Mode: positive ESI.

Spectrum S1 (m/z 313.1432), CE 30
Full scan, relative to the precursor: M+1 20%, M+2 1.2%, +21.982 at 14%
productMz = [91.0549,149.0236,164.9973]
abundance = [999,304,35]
[M+H]+ of C19H20O4; a weak lead is Benzyl butyl phthalate, CCCCOC(=O)c1ccccc1C(=O)OCc1ccccc1 or something close to it. Class: Benzene and substituted derivatives. It comes off at 603 s.
Assigned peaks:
91.0549 C7H7+
149.0236 C8H5O3+ (loss of C11H16O)
Possible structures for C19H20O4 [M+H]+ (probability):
0.64 Benzyl butyl phthalate, CCCCOC(=O)c1ccccc1C(=O)OCc1ccccc1
0.36 not listed

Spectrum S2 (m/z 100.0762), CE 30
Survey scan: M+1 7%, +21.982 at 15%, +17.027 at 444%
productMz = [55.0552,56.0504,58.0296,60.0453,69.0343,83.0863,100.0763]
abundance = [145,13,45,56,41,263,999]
Tentative composition C5H10NO+. It comes off at 605 s.
Assigned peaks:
55.0552 C4H7+ (loss of CH3NO)
56.0504 C3H6N+ (loss of C2H4O)
58.0296 C2H4NO+ (loss of C3H6)
60.0453 C2H6NO+ (loss of C3H4)
69.0343 C4H5O+ (loss of CH5N)
100.0763 precursor
Possible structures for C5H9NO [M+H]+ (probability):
0.10 alpha-Valerolactam, CCCC1NC1=O
0.90 not listed

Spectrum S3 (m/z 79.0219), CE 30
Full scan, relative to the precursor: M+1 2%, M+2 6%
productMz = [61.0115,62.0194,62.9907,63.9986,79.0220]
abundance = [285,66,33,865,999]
Tentative composition C2H7OS+. It comes off at 606 s.
Assigned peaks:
61.0115 C2H5S+ (loss of H2O)
79.0220 precursor
Possible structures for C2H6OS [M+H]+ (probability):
0.41 Dimethyl sulfoxide, C[S+](C)[O-]
0.04 2-Mercaptoethanol, OCCS
0.55 not listed

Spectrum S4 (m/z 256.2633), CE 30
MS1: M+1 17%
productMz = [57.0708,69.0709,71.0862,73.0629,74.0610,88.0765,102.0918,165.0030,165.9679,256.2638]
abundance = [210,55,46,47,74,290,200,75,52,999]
Likely Palmitamide, CCCCCCCCCCCCCCCC(N)=O or a close isomer (C16H33NO, [M+H]+). It comes off at 607 s.
Assigned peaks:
57.0708 C4H9+ (loss of C12H25NO)
69.0709 C5H9+ (loss of C11H25NO)
71.0862 C5H11+ (loss of C11H23NO)
74.0610 C3H8NO+ (loss of C13H26)
88.0765 C4H10NO+ (loss of C12H24)
102.0918 C5H12NO+ (loss of C11H22)
256.2638 precursor
Possible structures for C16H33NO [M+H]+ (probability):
0.84 Palmitamide, CCCCCCCCCCCCCCCC(N)=O
0.16 not listed

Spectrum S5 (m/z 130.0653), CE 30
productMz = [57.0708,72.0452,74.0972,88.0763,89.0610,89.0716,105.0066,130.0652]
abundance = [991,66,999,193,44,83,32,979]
Not annotated. The spectrum may be mixed. It comes off at 612 s.

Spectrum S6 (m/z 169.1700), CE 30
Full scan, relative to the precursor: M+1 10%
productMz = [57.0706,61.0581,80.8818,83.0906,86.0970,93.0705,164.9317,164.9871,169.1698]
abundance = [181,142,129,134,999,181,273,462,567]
Ion formula C10H21N2+; adduct and structure open. This scan alone may not settle the call. It comes off at 613 s.

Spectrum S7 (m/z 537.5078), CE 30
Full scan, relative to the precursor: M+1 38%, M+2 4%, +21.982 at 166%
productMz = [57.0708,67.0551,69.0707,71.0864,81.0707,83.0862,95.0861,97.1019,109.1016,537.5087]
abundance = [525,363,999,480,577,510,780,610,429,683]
By mass alone: 109.1016 C8H13+, 97.1019 C7H13+, 95.0861 C7H11+, 83.0862 C6H11+, 81.0707 C6H9+, 71.0864 C5H11+, 69.0707 C5H9+, 67.0551 C5H7+. Ranked ion formulas (unconfirmed): C35H69OS+ (75% of fragment height). It comes off at 613 s.

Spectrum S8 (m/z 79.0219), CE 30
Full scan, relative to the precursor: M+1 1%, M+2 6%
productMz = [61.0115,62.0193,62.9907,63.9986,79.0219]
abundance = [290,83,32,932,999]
Tentative composition C2H7OS+. It comes off at 614 s.
Assigned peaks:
61.0115 C2H5S+ (loss of H2O)
79.0219 precursor
Possible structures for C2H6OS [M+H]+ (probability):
0.41 Dimethyl sulfoxide, C[S+](C)[O-]
0.04 2-Mercaptoethanol, OCCS
0.55 not listed

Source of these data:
Mass spectrometer: Thermo Q Exactive Orbitrap
Method: positive mode, reversed phase
Run type: pooled QC
Sample: chromatography: Reversed phase; Acquity UPLC HSS T3 (150 x 2.1mm,1.8um); material: Cultured cells
Data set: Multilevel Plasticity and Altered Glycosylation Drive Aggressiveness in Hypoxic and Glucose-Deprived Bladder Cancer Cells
